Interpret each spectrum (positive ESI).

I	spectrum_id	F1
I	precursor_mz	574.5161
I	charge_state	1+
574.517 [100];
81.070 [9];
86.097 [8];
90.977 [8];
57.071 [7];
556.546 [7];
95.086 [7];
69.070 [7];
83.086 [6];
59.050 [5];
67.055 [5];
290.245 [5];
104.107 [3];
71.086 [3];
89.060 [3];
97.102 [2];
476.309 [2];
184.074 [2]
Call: Small ions: 104.107 C5H14NO+, 97.102 C7H13+, 95.086 C7H11+, 89.060 C4H9O2+, 86.097 C5H12N+, 83.086 C6H11+, 81.070 C6H9+, 71.086 C5H11+, 69.070 C5H9+, 67.055 C5H7+, 59.050 C3H7O+, 57.071 C4H9+. It comes off at 65.4 min.

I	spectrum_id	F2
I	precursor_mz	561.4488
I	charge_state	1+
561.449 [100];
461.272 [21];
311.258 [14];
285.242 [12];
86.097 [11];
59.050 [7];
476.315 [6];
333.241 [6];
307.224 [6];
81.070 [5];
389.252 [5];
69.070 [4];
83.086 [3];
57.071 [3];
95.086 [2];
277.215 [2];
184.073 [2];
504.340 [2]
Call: Small ions: 95.086 C7H11+, 86.097 C5H12N+, 83.086 C6H11+, 81.070 C6H9+, 69.070 C5H9+, 59.050 C3H7O+, 57.071 C4H9+. It comes off at 65.5 min.

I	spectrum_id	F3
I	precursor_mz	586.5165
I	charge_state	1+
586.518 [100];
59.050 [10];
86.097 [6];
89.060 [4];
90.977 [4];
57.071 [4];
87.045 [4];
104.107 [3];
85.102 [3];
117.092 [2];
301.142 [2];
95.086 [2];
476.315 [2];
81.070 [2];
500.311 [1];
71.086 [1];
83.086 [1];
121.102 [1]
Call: A weak lead: Cer 36:2;O2, C36H69NO3, [M+Na]+. Another ion of the same compound would help confirm this. It comes off at 65.5 min.
Peak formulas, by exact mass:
57.071 = C4H9+
59.050 = C3H7O+
71.086 = C5H11+
81.070 = C6H9+
83.086 = C6H11+
85.102 = C6H13+
86.097 = C5H12N+
87.045 = C4H7O2+
95.086 = C7H11+
104.107 = C5H14NO+
117.092 = C6H13O2+
121.102 = C9H13+
586.518 = C36H69NNaO3+ precursor

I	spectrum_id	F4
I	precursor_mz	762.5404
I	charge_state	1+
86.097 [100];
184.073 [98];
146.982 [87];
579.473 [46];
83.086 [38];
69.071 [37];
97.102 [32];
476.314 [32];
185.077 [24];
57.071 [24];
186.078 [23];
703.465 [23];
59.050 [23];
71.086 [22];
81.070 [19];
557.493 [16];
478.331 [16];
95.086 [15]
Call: Tentative composition C42H78NNaO7P+. Likely class: Glycerophospholipids. It comes off at 65.5 min.
Peak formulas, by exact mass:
57.071 = C4H9+
59.050 = C3H7O+
69.071 = C5H9+
71.086 = C5H11+
81.070 = C6H9+
83.086 = C6H11+
86.097 = C5H12N+
95.086 = C7H11+
97.102 = C7H13+
146.982 = C2H5NaO4P+
478.331 = C24H49NO6P+

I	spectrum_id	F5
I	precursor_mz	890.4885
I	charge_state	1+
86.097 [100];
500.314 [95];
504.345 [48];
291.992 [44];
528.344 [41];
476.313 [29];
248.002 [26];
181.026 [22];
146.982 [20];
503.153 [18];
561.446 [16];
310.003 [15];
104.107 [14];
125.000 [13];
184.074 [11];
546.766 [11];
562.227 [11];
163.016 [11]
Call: Small ions: 104.107 C5H14NO+, 86.097 C5H12N+. It comes off at 65.5 min.

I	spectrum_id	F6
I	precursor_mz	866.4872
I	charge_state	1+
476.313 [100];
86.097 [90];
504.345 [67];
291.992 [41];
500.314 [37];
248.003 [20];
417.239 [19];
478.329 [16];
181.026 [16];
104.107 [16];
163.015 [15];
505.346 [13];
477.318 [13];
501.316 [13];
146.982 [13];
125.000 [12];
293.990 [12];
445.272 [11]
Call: Small ions: 104.107 C5H14NO+, 86.097 C5H12N+. It comes off at 65.5 min.

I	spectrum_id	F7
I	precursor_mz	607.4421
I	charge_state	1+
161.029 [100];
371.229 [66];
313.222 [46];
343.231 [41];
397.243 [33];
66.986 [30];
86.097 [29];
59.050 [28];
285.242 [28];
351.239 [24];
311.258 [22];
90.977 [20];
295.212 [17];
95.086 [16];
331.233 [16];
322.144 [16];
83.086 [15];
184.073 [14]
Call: Small ions: 95.086 C7H11+, 86.097 C5H12N+, 83.086 C6H11+, 59.050 C3H7O+. It comes off at 65.6 min.

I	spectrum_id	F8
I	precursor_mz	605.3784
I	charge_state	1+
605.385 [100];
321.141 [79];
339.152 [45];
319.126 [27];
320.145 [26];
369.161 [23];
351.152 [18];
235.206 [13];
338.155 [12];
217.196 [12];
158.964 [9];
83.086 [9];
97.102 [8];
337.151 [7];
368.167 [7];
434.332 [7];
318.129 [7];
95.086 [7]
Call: Small ions: 97.102 C7H13+, 95.086 C7H11+, 83.086 C6H11+. It comes off at 65.6 min.

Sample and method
Sample origin: Bathymodiolus azoricus
MS platform: Q Exactive
Preparation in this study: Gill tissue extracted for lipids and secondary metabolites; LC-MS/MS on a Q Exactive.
Sample: material: gill tissue
Study: Bathymodiolus comp
